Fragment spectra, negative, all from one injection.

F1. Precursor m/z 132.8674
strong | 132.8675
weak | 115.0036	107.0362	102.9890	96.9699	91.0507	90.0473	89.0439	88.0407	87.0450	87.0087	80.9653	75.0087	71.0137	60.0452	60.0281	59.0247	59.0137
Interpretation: No annotation. Eluted at 1.1 min. Collision energy 40.

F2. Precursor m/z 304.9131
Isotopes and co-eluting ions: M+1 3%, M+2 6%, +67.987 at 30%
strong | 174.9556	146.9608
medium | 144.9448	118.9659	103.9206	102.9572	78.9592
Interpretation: Reads as inorganic or metal-containing ion. Eluted at 1.1 min. Collision energy 40.

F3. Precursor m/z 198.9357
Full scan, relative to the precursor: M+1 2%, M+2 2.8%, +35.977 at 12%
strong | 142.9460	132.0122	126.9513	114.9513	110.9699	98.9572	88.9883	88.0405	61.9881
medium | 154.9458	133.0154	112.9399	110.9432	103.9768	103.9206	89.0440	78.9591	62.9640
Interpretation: Reads as inorganic or metal-containing ion. Eluted at 1.1 min. Collision energy 40.

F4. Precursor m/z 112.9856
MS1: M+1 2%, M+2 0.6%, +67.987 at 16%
strong | 68.9955 [CF3- (CO2 lost)]
medium | 112.9857 [C2F3O2- (precursor)]	84.9909 [CF3O- (CO lost)]
Interpretation: [M-H]- of C2HF3O2; a weak lead is Trifluoroacetic acid, O=C(O)C(F)(F)F or something close to it. Eluted at 1.1 min. Collision energy 40.
Ranked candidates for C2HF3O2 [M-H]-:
  0.48 Trifluoroacetic acid, O=C(O)C(F)(F)F
  0.52 other

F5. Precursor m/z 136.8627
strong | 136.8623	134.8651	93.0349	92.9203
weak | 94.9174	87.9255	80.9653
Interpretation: Reads as inorganic or metal-containing ion. The spectrum may be mixed. Eluted at 1.1 min. Collision energy 40.

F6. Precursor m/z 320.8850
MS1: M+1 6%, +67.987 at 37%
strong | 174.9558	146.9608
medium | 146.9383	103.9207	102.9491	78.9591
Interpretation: Reads as inorganic or metal-containing ion. Eluted at 1.1 min. Collision energy 40.

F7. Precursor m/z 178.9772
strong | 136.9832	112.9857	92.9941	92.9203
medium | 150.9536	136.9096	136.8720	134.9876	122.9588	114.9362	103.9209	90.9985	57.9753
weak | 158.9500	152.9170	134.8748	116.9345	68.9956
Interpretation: Reads as inorganic or metal-containing ion. The spectrum may be mixed. Eluted at 1.2 min. Collision energy 40.

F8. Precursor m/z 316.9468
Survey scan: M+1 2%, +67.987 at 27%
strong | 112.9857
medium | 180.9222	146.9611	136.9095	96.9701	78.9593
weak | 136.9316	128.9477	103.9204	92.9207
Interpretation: Reads as inorganic or metal-containing ion. Eluted at 1.2 min. Collision energy 40.

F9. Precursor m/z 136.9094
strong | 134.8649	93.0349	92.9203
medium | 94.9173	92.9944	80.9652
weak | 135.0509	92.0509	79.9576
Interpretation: Reads as inorganic or metal-containing ion. The spectrum may be mixed. Eluted at 1.2 min. Collision energy 40.

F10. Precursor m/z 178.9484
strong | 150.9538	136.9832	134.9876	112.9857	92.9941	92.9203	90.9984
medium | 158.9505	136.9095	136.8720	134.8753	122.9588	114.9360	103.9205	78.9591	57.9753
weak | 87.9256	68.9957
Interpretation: Reads as inorganic or metal-containing ion. The spectrum may be mixed. Eluted at 1.2 min. Collision energy 40.

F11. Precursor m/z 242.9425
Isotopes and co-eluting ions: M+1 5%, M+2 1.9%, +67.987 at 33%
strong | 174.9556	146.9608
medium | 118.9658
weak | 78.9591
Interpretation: Reads as inorganic or metal-containing ion. This scan alone may not settle the call. Eluted at 1.2 min. Collision energy 40.

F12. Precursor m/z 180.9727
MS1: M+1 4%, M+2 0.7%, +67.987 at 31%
strong | 136.9832 [C2HF3NaO2- (CO2 lost)]	112.9857 [C2F3O2- (CHNaO2 lost)]	92.9941	92.9203
medium | 138.8693	136.9095	136.8719	103.9206	94.9175	87.9255
weak | 180.9731 [C3HF3NaO4- (precursor)]	138.9053	134.9877	106.9238	90.9984	86.9863	68.9955
Interpretation: [M-H+HCOONa]- of C2HF3O2, probably Trifluoroacetic acid, O=C(O)C(F)(F)F. This ion alone may not settle the call. Eluted at 1.2 min. Collision energy 40.

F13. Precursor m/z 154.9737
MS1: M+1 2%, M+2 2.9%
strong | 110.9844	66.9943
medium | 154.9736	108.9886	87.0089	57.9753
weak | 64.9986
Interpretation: Losses from the precursor: CO2 to 110.9844. Eluted at 1.2 min. Collision energy 40.

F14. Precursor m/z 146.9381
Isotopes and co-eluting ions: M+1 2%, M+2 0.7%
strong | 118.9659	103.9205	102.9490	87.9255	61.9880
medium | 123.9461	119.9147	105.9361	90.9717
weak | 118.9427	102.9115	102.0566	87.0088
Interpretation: Reads as inorganic or metal-containing ion. Eluted at 1.2 min. Collision energy 40.

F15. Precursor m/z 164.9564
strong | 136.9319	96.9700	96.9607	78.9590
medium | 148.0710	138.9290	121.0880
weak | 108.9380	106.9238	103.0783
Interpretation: Reads as inorganic or metal-containing ion. The spectrum may be mixed. Eluted at 1.2 min. Collision energy 40.

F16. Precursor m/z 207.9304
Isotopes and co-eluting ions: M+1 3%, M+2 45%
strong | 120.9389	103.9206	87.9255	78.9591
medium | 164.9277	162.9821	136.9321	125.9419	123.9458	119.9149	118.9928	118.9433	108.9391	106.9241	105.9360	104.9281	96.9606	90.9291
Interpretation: Reads as inorganic or metal-containing ion. Eluted at 1.2 min. Collision energy 40.

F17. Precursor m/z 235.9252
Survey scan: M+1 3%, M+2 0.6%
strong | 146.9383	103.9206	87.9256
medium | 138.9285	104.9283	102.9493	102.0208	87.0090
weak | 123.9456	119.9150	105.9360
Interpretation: Reads as inorganic or metal-containing ion. Eluted at 1.2 min. Collision energy 40.

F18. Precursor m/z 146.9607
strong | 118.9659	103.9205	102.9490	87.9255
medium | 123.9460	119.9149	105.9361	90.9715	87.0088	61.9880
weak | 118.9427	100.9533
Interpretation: Reads as inorganic or metal-containing ion. The spectrum may be mixed. Eluted at 1.2 min. Collision energy 40.

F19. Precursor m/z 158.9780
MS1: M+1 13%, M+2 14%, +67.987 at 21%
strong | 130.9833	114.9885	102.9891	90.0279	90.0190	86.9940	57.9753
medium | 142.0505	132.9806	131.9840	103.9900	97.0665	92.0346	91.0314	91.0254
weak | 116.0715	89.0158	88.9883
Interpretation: Losses from the precursor: CO to 130.9833, CO2 to 114.9885. Eluted at 1.2 min. Collision energy 40.

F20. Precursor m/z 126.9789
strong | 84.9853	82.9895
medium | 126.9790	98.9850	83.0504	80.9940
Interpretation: Losses from the precursor: CO2 to 82.9895. The spectrum may be mixed. Eluted at 1.2 min. Collision energy 40.

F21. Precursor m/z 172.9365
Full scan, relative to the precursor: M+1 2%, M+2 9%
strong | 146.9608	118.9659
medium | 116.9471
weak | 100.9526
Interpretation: Reads as inorganic or metal-containing ion. Eluted at 1.2 min. Collision energy 40.

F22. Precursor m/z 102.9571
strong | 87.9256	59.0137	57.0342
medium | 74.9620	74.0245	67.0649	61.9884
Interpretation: Not annotated. The spectrum may be mixed. Eluted at 1.2 min. Collision energy 40.

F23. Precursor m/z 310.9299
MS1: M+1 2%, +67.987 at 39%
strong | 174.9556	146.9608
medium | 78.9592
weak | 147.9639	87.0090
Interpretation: Reads as inorganic or metal-containing ion. Eluted at 1.3 min. Collision energy 40.

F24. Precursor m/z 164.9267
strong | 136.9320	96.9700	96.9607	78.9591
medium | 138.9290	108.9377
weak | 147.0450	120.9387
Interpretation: Reads as inorganic or metal-containing ion. The spectrum may be mixed. Eluted at 1.3 min. Collision energy 40.

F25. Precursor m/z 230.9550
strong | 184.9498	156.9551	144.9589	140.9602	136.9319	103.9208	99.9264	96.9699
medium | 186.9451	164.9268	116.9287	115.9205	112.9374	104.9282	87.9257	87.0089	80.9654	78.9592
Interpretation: Reads as inorganic or metal-containing ion. Eluted at 1.3 min. Collision energy 40.

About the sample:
Source: Caenorhabditis elegans
Preparation in this study: Pooled samples resuspended in 120 uL water; HSS T3 UPLC, water/acetonitrile with 0.1% formic acid gradient; Q Exactive Orbitrap, positive and negative, 70-1000 m/z, data-dependent MS/MS.
Treatment: heat shock
Fraction: 4.5-5 min
Method: negative mode
Run details: fractionation: fraction 4.5-5 min
Study: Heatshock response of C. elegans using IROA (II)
